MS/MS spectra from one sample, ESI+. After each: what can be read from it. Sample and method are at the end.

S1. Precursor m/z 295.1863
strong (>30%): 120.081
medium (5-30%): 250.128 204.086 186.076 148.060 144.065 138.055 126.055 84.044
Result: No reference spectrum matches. Formula candidates: C12H27N2O6+, score 0.13. Fragments with one fitting formula: 84.044 C4H6NO+. Eluted at 1.8 min.

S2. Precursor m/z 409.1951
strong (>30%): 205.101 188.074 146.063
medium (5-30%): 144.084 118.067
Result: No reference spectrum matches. Formula candidates: C24H29N2O2S+, score 0.34. Eluted at 2.9 min.

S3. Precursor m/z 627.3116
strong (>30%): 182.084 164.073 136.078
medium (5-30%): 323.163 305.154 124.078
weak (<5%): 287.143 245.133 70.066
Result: The ion is C29H44N6NaO8+. This ion alone may not settle the call. Some main peaks are unassigned, so the spectrum may be mixed. Eluted at 4.1 min.

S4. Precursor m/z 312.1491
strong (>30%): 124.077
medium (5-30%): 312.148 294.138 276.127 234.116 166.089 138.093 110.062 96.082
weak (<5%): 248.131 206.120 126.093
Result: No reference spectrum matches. No formula scored well. Losses from the precursor: H2O to 294.138, 2 H2O to 276.127. Eluted at 4.4 min.

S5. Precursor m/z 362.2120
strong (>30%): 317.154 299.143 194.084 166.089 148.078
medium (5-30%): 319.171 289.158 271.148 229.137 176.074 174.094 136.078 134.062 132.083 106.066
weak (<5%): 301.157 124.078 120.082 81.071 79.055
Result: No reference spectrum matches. No formula scored well. Losses from the precursor: C2H7N to 317.154, C3H9NO2 to 271.148. Eluted at 4.7 min.

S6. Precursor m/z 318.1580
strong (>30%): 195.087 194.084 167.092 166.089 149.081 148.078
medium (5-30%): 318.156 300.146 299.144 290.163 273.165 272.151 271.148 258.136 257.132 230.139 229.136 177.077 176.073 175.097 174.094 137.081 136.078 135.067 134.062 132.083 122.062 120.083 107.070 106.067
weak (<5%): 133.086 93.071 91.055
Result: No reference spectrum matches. No formula scored well. Losses from the precursor: CO to 290.163, CH2O2 to 272.151. Eluted at 4.7 min.

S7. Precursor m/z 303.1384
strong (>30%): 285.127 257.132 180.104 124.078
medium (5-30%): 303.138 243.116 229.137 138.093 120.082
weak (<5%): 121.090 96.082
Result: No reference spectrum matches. No formula scored well. Losses from the precursor: H2O to 285.127, CH2O2 to 257.132. Eluted at 4.8 min.

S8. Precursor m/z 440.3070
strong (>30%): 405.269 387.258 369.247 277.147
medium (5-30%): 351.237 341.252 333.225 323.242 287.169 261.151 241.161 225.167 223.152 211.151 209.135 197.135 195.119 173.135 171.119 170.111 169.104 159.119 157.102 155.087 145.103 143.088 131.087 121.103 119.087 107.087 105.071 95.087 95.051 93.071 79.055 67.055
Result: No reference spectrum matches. No formula scored well. Losses from the precursor: H2O + NH3 to 405.269. Eluted at 5.1 min.

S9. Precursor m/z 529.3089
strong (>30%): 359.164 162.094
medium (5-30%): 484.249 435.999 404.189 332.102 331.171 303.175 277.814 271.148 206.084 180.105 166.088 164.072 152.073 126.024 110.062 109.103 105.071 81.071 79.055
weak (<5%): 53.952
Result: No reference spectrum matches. No formula scored well. Losses from the precursor: C2H7N to 484.249. Fragments with one fitting formula: 79.055 C6H7+. Eluted at 5.2 min.

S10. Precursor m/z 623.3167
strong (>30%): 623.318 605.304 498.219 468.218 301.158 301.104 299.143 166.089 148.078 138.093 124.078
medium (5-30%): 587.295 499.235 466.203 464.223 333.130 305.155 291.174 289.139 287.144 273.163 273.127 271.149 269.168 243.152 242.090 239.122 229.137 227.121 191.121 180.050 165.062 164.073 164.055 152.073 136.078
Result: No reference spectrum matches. No formula scored well. Losses from the precursor: H2O to 605.304, 2 H2O to 587.295. Eluted at 5.6 min.

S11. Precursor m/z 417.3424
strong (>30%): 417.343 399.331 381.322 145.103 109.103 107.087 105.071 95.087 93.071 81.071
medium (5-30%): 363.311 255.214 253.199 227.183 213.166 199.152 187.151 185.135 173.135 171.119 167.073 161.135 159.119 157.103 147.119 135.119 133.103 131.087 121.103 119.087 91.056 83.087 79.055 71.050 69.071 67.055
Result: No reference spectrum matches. No formula scored well. Losses from the precursor: H2O to 399.331, 2 H2O to 381.322, 3 H2O to 363.311. Eluted at 5.7 min.

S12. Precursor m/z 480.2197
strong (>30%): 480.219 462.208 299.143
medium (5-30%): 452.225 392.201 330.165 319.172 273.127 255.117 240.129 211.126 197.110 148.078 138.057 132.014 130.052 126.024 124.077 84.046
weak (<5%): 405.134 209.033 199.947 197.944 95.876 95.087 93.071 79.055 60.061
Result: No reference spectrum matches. No formula scored well. Losses from the precursor: H2O to 462.208, CO to 452.225. Eluted at 6.0 min.

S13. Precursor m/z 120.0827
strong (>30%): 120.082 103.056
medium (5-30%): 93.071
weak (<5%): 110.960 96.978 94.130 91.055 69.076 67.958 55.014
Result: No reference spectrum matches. No formula scored well. Losses from the precursor: NH3 to 103.056, HCN to 93.071. Eluted at 6.1 min.

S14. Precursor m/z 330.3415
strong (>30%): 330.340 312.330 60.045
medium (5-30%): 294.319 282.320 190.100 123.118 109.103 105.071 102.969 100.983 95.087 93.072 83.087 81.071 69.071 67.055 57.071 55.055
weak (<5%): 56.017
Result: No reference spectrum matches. No formula scored well. Losses from the precursor: H2O to 312.330, 2 H2O to 294.319. Eluted at 7.1 min.

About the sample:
Organism or sample type: Mus musculus
MS platform: Q Exactive
Title: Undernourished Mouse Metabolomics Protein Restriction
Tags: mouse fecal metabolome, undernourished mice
